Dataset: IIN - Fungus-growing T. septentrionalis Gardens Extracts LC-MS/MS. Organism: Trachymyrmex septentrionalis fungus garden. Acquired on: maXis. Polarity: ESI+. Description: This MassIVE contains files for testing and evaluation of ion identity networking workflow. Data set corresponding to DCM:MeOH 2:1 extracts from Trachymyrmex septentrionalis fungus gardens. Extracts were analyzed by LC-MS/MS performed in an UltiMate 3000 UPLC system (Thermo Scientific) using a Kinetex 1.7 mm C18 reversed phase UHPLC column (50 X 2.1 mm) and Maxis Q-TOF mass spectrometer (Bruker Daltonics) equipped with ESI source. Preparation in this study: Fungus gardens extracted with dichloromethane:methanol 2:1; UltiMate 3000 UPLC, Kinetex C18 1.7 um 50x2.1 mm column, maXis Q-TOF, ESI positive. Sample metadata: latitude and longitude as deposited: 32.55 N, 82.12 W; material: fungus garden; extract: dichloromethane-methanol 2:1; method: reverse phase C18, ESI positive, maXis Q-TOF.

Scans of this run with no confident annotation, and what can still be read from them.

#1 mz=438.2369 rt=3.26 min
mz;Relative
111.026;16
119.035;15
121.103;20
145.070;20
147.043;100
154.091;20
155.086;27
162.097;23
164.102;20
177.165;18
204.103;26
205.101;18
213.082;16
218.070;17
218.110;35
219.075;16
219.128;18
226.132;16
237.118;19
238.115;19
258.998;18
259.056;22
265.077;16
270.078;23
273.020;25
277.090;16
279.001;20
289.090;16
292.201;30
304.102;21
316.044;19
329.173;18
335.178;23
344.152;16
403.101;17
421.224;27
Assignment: The ion is C25H32N3O4+. A better scan would help confirm this.

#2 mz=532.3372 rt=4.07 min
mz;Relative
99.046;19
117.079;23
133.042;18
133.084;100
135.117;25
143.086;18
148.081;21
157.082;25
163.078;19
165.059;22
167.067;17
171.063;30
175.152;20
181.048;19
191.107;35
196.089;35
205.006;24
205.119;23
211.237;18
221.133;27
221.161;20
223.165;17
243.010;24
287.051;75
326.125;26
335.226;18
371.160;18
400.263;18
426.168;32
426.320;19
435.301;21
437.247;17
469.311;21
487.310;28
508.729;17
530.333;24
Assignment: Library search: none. Formula: undetermined. Small ions: 143.086 C11H11+, 135.117 C10H15+.

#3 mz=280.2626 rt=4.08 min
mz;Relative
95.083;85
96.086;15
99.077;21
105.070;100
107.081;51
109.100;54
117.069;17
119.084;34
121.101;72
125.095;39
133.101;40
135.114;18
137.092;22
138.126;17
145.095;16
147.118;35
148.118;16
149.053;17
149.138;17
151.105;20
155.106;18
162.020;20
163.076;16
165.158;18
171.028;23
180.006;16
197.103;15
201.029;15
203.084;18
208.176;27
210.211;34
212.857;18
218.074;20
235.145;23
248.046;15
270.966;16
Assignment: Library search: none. Formula: undetermined.

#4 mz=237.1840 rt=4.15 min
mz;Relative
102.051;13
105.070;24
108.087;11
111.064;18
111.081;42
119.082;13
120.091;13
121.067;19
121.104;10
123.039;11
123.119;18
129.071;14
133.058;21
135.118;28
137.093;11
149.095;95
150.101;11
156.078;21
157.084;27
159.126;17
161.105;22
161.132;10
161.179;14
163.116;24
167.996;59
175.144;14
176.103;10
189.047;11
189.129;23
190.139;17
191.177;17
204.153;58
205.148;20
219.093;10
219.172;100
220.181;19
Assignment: C15H25O2+; most likely C15H24O2 as [M+H]+. No structure assigned. Some main peaks are unassigned, so the spectrum may be mixed.

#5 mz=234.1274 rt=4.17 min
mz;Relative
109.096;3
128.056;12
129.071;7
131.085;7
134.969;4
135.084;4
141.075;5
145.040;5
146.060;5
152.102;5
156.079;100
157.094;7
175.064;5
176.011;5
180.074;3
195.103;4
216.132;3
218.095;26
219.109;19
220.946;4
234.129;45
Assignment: Tentative composition C17H16N+. Estimated probability 0.69.
Peak formulas, by exact mass: 234.129 C17H16N+ precursor; 218.095 C16H12N+; 156.079 C11H10N+; 131.085 C10H11+

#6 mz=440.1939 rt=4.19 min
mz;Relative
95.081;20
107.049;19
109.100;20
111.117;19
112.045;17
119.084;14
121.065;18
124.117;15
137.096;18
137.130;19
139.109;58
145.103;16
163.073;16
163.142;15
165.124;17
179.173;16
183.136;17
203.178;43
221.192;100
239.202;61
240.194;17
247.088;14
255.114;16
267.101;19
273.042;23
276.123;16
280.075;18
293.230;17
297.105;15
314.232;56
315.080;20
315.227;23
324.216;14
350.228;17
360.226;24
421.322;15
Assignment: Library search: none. Formula: undetermined. Precursor loses HPO3 to 360.226. Small ions: 111.117 C8H15+.

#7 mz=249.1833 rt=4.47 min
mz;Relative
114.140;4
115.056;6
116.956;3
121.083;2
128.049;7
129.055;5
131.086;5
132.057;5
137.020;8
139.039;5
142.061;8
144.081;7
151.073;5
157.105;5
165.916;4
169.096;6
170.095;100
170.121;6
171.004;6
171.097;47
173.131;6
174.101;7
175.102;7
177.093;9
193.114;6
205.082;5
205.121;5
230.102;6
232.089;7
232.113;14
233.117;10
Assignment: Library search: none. Formula: undetermined.

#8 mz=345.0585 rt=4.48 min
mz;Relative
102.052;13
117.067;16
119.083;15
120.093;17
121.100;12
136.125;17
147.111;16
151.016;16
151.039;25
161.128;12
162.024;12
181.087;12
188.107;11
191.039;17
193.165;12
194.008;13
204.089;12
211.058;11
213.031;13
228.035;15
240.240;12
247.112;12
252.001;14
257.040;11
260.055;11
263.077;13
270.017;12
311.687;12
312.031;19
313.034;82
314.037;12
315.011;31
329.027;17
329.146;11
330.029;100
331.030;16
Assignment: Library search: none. Formula: undetermined. Precursor loses CH4O to 313.034. Small ions: 147.111 C6H15N2O2+.

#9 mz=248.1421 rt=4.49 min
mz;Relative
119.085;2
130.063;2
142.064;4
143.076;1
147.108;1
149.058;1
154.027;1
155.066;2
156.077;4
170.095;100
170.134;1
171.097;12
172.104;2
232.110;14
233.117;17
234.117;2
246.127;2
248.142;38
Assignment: Tentative composition C18H18N+. A better scan would help confirm this.

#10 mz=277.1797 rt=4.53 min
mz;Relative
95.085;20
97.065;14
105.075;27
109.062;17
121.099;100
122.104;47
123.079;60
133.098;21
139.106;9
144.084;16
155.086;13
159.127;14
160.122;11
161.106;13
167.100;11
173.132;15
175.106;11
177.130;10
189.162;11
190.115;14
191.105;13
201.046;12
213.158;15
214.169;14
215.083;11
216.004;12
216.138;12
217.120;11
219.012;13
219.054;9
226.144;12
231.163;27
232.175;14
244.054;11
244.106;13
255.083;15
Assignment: Tentative composition C17H25O3+. Some main peaks are unassigned, so the spectrum may be mixed.

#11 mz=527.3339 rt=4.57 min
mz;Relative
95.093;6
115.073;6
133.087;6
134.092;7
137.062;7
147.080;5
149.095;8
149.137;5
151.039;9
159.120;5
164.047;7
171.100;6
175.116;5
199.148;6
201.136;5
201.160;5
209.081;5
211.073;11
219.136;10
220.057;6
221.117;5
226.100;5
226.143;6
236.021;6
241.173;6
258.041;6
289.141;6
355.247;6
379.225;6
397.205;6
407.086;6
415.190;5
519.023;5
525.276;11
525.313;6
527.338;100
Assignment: Tentative composition C30H48NaO6+. Another ion of the same compound would help confirm this.

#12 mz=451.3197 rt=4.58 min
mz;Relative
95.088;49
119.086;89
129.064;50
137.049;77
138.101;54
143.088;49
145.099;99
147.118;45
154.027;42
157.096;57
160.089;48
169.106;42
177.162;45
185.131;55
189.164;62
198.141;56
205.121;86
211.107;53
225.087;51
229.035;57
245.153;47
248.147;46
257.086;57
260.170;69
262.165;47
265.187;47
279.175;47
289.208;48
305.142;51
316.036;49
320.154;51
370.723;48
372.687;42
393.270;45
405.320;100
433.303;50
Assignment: Tentative composition C30H43O3+. Another ion of the same compound would help confirm this. Some main peaks are unassigned, so the spectrum may be mixed.

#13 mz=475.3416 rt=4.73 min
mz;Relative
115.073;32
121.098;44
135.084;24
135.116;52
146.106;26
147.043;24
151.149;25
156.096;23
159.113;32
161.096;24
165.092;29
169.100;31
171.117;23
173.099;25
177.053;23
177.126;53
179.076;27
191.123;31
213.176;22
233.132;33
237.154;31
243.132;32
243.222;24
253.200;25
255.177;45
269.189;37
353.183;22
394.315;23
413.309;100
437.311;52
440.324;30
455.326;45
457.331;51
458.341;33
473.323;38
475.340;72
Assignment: Tentative composition C29H47O5+.

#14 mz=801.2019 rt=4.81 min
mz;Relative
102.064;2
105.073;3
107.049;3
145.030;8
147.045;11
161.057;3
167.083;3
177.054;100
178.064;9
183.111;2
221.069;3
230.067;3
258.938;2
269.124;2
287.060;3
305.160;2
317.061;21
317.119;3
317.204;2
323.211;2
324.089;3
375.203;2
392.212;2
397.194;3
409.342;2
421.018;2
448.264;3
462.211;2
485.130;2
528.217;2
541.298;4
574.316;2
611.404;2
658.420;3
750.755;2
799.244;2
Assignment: Tentatively COc1cc(C=CC(=O)OCC2OC(Oc3c(-c4ccc(O)c(OC)c4)oc4cc(O)cc(O)c4c3=O)C(O)C(OC(=O)C=Cc3ccc(O)cc3)C2O)ccc1O or a related isomer (C41H36O17, [M+H]+). Likely class: Flavonoids. Estimated probability 0.51.
Peak formulas, by exact mass: 177.054 C10H9O3+; 147.045 C9H7O2+
Ranked candidates for C41H36O17 [M+H]+: COc1cc(C=CC(=O)OCC2OC(Oc3c(-c4ccc(O)c(OC)c4)oc4cc(O)cc(O)c4c3=O)C(O)C(OC(=O)C=Cc3ccc(O)cc3)C2O)ccc1O: 0.24; something else: 0.76

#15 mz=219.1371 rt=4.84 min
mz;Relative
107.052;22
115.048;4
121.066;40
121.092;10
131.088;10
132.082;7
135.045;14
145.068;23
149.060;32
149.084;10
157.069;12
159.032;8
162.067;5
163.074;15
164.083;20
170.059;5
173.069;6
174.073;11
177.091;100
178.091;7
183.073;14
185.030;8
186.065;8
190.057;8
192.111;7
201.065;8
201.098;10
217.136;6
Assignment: C14H19O2+; most likely C14H18O2 as [M+H]+. No structure assigned. Estimated probability 0.76.
Peak formulas, by exact mass: 177.091 C11H13O2+; 163.074 C10H11O2+; 149.060 C9H9O2+; 135.045 C8H7O2+; 121.066 C8H9O+
